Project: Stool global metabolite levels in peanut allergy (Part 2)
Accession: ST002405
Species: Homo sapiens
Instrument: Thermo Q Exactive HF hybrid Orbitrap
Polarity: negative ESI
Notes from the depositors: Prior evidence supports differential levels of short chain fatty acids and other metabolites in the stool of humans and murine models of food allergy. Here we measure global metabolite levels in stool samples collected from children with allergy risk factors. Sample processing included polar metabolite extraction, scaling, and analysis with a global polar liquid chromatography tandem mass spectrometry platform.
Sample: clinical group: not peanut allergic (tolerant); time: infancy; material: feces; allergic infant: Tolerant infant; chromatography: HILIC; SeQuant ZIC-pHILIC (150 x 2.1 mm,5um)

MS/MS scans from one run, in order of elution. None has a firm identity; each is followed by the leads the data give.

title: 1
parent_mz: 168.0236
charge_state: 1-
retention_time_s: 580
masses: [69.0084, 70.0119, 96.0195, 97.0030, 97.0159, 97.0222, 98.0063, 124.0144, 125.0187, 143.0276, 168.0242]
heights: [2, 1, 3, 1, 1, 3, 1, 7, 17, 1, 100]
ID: Best ion formula, uncertain: C5H3N4O3-. What was isolated is the M+1 isotope of that ion.

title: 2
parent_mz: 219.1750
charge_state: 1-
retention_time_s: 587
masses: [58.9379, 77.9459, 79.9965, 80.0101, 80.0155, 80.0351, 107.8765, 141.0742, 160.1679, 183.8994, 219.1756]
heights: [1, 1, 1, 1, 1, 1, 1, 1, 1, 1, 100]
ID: Best ion formula, uncertain: C15H23O-. A better scan would help confirm this.

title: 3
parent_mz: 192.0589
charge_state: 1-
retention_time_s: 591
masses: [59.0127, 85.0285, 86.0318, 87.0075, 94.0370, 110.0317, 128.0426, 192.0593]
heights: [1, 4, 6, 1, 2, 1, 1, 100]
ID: Best ion formula, uncertain: C7H11O6-. What was isolated is the M+1 isotope of that ion.

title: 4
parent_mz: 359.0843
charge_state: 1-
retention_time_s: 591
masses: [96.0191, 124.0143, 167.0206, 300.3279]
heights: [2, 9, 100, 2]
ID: Best ion formula, uncertain: C11H19O13-. This ion alone may not settle the call.
Peak assignments: 167.0206 C4H7O7-

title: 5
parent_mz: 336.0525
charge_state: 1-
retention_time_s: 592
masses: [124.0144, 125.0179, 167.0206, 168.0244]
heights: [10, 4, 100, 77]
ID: Best ion formula, uncertain: C10H7N8O6-. What was isolated is the M+1 isotope of that ion.

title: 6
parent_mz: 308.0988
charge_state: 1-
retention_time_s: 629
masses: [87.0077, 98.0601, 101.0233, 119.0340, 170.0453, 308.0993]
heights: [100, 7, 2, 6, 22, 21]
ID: Best ion formula, uncertain: C11H18NO9-. This ion alone may not settle the call.

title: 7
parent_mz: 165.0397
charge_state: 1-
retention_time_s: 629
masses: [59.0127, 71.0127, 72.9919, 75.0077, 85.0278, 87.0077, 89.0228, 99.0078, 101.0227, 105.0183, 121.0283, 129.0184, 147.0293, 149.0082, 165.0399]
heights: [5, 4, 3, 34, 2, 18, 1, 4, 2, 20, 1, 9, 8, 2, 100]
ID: The ion is C5H9O6-. A better scan would help confirm this.

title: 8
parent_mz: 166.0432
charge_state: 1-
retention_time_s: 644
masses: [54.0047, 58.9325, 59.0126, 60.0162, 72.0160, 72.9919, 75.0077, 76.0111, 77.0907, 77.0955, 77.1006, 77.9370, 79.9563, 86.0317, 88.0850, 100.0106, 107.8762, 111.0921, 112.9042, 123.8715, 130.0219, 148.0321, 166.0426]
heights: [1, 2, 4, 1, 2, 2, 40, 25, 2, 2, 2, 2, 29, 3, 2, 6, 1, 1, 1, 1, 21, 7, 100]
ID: Neutral losses: H2O to 148.0321, 2 H2O to 130.0219. No formula scored well. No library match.
